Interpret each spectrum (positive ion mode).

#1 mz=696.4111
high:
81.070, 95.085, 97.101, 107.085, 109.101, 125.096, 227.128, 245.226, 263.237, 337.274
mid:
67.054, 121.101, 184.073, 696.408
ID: Low-mass fragments fit 125.096 C8H13O+, 121.101 C9H13+, 109.101 C8H13+, 107.085 C8H11+, 97.101 C7H13+, 95.085 C7H11+, 81.070 C6H9+, 67.054 C5H7+. Ranked ion formulas (unconfirmed): C40H58NO9+ (100% of fragment height). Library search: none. tR 364 s.

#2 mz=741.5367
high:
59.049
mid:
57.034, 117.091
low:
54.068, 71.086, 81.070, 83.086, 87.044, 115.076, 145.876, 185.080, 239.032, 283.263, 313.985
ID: Low-mass fragments fit 117.091 C6H13O2+, 115.076 C6H11O2+, 87.044 C4H7O2+, 83.086 C6H11+, 81.070 C6H9+, 71.086 C5H11+, 59.049 C3H7O+, 57.034 C3H5O+. Ranked ion formulas (unconfirmed): C39H73N4O9+ (82% of fragment height). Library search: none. tR 662 s.

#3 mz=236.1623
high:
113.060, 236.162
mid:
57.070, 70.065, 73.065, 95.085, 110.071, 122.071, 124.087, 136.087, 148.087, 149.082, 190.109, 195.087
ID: Low-mass fragments fit 149.082 C7H9N4+, 113.060 C6H9O2+, 95.085 C7H11+, 73.065 C4H9O+, 70.065 C4H8N+, 57.070 C4H9+. Often a marker: 70.065 (proline immonium); isomers are possible. Formula: undetermined. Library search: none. tR 589 s.

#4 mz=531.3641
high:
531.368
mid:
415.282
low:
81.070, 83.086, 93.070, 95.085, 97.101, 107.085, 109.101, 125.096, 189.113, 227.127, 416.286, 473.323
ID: C30H52NaO6+; most likely C30H52O6 as [M+Na]+. No structure assigned. Estimated probability 0.88. tR 389 s.
Peak assignments: 81.070: C6H9+ | 83.086: C6H11+ | 93.070: C7H9+ | 95.085: C7H11+ | 97.101: C7H13+ | 107.085: C8H11+ | 109.101: C8H13+ | 125.096: C8H13O+ | 189.113: C9H17O4+ | 227.127: C12H19O4+ | 415.282: C24H40NaO4+ | 473.323: C27H46NaO5+ (loss of C3H6O) | 531.368: C30H52NaO6+ (precursor)

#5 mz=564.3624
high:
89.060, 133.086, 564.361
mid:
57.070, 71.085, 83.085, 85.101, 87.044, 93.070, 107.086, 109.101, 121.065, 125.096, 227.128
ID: Low-mass fragments fit 133.086 C6H13O3+, 125.096 C8H13O+, 121.065 C8H9O+, 109.101 C8H13+, 107.086 C8H11+, 93.070 C7H9+, 89.060 C4H9O2+, 87.044 C4H7O2+, 85.101 C6H13+, 83.085 C6H11+, 71.085 C5H11+, 57.070 C4H9+. Often a marker: 133.086 (polyethylene glycol unit), 89.060 (polyethylene glycol unit); isomers are possible. Formula: undetermined. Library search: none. tR 405 s.

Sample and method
Mass spectrometer: Q Exactive
Study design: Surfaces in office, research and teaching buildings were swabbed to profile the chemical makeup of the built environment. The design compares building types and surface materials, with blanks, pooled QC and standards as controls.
Run type: blank
Method: C18 positive ESI Q Exactive Plus
Project: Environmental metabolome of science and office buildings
